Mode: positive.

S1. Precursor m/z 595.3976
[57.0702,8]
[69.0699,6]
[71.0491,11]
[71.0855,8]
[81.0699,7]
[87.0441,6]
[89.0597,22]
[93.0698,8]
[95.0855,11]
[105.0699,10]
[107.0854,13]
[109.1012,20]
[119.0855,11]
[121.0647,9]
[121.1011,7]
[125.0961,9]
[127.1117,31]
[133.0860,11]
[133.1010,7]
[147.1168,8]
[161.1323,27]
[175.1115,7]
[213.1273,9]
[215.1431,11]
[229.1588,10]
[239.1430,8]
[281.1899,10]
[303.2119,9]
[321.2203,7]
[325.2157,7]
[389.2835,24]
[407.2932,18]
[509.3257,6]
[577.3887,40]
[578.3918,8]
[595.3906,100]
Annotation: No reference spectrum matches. No confident formula. Losses from the precursor: H2O to 577.3887. Small ions: 161.1323 C12H17+, 127.1117 C8H15O+, 89.0597 C4H9O2+. Often a marker: 89.0597 (polyethylene glycol unit); isomers are possible. Retention 7.0 min.

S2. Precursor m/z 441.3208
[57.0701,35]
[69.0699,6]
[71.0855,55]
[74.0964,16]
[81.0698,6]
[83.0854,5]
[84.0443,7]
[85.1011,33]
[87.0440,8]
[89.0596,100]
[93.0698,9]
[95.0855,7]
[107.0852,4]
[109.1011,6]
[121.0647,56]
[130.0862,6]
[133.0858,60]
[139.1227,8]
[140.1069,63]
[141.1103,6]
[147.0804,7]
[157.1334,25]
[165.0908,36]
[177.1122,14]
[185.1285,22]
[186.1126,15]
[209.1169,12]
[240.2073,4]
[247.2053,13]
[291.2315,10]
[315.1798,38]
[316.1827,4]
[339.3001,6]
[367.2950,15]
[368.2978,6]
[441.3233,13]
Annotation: Tentatively CCCCCCCCCc1ccc(OCCOCCOCCOCCOCCO)cc1 or a related isomer (C25H44O6, [M+H]+). Retention 7.1 min.
Structure candidates for C25H44O6 [M+H]+, most likely first: CCCCCCCCCc1ccc(OCCOCCOCCOCCOCCO)cc1 (0.27) | CCCCCCC(C)(C)c1ccc(OCCOCCOCCOCCOCCO)cc1 (0.14) | none of these (0.59)

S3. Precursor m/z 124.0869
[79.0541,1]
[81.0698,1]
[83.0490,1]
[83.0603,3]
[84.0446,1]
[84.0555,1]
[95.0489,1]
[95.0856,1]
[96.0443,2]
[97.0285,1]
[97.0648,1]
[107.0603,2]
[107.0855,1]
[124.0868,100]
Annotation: Composition C6H10N3+; not identified further. Retention 7.5 min.

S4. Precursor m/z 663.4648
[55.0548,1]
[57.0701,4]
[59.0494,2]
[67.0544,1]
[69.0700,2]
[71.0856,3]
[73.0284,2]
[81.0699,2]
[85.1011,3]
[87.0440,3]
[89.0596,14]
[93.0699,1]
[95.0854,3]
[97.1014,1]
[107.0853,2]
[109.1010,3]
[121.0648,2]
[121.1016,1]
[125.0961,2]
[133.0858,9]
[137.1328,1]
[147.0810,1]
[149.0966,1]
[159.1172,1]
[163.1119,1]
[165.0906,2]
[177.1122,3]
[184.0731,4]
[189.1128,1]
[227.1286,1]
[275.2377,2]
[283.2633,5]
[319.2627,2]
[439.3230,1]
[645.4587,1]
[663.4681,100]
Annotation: C33H68NaO11+; most likely C33H68O11 as [M+Na]+. No structure assigned. Another ion of the same compound would help confirm this. Retention 7.5 min.

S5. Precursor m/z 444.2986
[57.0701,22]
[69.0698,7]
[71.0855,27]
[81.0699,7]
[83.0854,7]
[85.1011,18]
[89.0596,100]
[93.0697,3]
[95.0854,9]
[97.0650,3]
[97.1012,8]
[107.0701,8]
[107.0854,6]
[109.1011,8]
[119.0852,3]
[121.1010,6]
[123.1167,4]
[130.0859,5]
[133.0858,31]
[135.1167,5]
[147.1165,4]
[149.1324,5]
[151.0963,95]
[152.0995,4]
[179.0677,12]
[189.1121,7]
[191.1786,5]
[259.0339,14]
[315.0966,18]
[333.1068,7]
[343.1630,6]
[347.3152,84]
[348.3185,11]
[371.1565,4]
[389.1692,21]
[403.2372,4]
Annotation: Tentatively 2-[2-(2-tetradecoxyethoxy)ethoxy]ethyl hydrogen sulfate, CCCCCCCCCCCCCCOCCOCCOCCOS(=O)(=O)O or a related isomer (C20H42O7S, [M+NH4]+). Retention 7.5 min.
Structure candidates for C20H42O7S [M+NH4]+, most likely first: 2-[2-(2-tetradecoxyethoxy)ethoxy]ethyl hydrogen sulfate, CCCCCCCCCCCCCCOCCOCCOCCOS(=O)(=O)O (0.60) | none of these (0.40)

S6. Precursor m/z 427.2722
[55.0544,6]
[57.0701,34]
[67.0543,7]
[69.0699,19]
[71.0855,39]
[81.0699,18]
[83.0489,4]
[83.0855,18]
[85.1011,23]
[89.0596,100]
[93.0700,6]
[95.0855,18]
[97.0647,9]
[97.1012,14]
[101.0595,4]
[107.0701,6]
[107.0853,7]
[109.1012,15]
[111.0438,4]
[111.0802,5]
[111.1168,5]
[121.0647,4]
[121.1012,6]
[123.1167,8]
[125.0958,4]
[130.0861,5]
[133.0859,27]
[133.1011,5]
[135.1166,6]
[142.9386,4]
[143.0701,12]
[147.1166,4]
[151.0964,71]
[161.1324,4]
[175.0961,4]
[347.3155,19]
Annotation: Best ion formula, uncertain: C20H43O7S+. Another ion of the same compound would help confirm this. Retention 7.6 min.

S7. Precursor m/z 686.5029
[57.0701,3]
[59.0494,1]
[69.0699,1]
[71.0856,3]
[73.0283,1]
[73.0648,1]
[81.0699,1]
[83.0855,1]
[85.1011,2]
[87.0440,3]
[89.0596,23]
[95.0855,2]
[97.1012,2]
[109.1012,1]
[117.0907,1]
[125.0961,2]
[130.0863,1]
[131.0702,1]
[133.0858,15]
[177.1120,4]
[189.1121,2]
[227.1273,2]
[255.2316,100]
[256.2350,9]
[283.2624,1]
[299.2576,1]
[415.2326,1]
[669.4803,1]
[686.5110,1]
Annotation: Tentatively CCCCCCCCCCCCCC(=O)OCCOCCOCCOCCOCCOCCOCCOCCOCCOCCO or a related isomer (C34H68O12, [M+NH4]+). Retention 7.6 min.
Structure candidates for C34H68O12 [M+NH4]+, most likely first: CCCCCCCCCCCCCC(=O)OCCOCCOCCOCCOCCOCCOCCOCCOCCOCCO (0.62) | none of these (0.38)

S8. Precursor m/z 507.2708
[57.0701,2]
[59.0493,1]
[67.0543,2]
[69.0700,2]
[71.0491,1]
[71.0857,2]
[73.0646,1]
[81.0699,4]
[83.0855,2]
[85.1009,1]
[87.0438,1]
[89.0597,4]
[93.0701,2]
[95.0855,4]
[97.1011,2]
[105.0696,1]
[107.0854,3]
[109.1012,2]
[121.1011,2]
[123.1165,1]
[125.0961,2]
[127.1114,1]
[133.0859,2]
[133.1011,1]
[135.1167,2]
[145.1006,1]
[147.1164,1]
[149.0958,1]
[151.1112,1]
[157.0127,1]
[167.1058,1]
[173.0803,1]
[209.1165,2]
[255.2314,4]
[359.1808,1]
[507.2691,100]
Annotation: Likely CCCc1ccc(C2OC(C(O)CO)C3OC(c4ccc(CCC)cc4)OC(CCC)C3O2)cc1 (C29H40O6, [M+Na]+). Another ion of the same compound would help confirm this. Retention 7.6 min.

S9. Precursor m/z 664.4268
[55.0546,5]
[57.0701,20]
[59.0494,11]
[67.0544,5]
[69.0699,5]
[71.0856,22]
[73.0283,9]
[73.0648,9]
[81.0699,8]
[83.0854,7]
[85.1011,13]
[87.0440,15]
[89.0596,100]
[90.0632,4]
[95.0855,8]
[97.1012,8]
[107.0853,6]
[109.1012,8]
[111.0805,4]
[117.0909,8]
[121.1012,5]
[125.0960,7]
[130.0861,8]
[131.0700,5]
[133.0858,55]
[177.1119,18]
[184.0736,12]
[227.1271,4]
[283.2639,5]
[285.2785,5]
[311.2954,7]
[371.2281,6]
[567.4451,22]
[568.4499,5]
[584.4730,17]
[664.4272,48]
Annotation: C30H66NO12S+; most likely C30H62O12S as [M+NH4]+. No structure assigned. Retention 7.8 min.
Structure candidates for C30H62O12S [M+NH4]+, most likely first: CCCCCCCCCCCCCCOCCOCCOCCOCCOCCOCCOCCOCCOS(=O)(=O)O (0.44) | none of these (0.56)

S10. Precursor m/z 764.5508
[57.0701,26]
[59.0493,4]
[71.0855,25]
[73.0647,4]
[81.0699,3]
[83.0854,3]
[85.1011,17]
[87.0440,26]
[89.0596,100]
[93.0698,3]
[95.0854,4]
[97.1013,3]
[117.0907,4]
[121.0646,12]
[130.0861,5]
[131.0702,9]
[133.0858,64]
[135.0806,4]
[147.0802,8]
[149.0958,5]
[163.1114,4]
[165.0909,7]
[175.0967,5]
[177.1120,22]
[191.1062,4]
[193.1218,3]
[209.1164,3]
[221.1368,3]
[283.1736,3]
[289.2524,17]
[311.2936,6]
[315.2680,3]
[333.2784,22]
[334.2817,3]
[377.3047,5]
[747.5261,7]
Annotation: C40H78NO12+; most likely C40H74O12 as [M+NH4]+. No structure assigned. Retention 7.8 min.
Structure candidates for C40H74O12 [M+NH4]+, most likely first: CCCCCCCCCCCCc1ccc(OCCOCCOCCOCCOCCOCCOCCOCCOCCOCCOCCO)cc1 (in silico) (0.15) | none of these (0.85)

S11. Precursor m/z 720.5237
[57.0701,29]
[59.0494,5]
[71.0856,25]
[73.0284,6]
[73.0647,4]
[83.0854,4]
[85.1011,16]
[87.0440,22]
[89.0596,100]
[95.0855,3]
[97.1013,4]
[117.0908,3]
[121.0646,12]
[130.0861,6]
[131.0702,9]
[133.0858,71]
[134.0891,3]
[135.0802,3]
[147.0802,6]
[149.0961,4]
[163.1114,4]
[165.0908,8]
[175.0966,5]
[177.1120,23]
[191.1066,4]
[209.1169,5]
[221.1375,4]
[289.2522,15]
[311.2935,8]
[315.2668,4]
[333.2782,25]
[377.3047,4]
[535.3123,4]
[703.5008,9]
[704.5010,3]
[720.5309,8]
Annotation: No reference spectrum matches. Candidate ion formulas, none certain: C38H74NO11+, score 0.54. Small ions: 133.0858 C6H13O3+, 89.0596 C4H9O2+, 57.0701 C4H9+. Often a marker: 133.0858 (polyethylene glycol unit), 89.0596 (polyethylene glycol unit); isomers are possible. Retention 7.8 min.

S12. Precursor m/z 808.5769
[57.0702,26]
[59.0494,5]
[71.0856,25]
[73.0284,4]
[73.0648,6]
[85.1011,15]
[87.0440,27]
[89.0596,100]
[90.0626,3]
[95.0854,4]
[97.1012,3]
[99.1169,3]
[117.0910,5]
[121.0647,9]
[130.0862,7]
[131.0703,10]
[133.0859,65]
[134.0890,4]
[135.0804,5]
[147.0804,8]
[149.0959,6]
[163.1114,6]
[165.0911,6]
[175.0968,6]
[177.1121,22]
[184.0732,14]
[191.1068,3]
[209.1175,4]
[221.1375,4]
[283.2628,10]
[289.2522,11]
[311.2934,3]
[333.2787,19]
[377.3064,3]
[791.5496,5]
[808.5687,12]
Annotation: C42H82NO13+; most likely C42H78O13 as [M+NH4]+. No structure assigned. Retention 7.9 min.

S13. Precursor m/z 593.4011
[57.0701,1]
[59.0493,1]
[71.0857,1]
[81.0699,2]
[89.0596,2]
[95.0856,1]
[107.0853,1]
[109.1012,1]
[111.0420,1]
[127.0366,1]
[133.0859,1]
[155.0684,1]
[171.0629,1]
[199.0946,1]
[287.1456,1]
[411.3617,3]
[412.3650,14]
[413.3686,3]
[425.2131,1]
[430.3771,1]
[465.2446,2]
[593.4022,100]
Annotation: Best ion formula, uncertain: C29H57N2O10+. Another ion of the same compound would help confirm this. Retention 7.9 min.

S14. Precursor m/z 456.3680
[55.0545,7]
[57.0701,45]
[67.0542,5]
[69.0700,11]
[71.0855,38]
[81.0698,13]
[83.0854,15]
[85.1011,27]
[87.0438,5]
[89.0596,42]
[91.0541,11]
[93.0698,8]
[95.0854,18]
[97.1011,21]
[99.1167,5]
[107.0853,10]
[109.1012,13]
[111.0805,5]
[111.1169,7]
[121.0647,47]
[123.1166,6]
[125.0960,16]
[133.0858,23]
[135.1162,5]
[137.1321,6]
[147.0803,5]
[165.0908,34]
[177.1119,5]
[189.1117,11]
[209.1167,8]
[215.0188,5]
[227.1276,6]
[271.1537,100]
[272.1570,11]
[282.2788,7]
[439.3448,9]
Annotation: Best ion formula, uncertain: C26H50NO5+. The call may need more than this one scan. Retention 8.0 min.
Structure candidates for C26H46O5 [M+NH4]+, most likely first: CCCCC(CC)COC(=O)CCCCCCCC1OC1CC1OC1CC1OC1CC (0.08) | CCCCCCCCOC(=O)CCCCCCCC1OC1CC1OC1CC1OC1CC (in silico) (0.06) | none of these (0.86)

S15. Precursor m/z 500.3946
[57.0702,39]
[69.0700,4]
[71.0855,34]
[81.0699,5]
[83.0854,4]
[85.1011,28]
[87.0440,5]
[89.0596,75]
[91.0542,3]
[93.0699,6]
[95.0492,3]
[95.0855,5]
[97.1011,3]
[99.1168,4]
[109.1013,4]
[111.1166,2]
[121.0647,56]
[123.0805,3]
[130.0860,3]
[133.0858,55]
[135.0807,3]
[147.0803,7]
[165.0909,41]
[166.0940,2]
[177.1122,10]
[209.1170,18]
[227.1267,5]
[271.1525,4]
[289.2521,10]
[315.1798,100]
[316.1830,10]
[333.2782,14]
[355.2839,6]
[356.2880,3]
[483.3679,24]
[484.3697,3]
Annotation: Tentatively CCCCCCCCCCCCc1ccc(OCCOCCOCCOCCOCCO)cc1 or a related isomer (C28H50O6, [M+NH4]+). Retention 8.0 min.
Structure candidates for C28H50O6 [M+NH4]+, most likely first: CCCCCCCCCCCCc1ccc(OCCOCCOCCOCCOCCO)cc1 (0.17) | CCCCCCCCCC(C)(C)c1ccc(OCCOCCOCCOCCOCCO)cc1 (in silico) (0.05) | none of these (0.78)

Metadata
Source given for the study: built environment
Acquired on: Q Exactive
Sample metadata: material: metal surface swab; setting: teaching building; surface location: stair_handrail; extract: 50% ethanol; method: C18 positive ESI Q Exactive Plus
Project: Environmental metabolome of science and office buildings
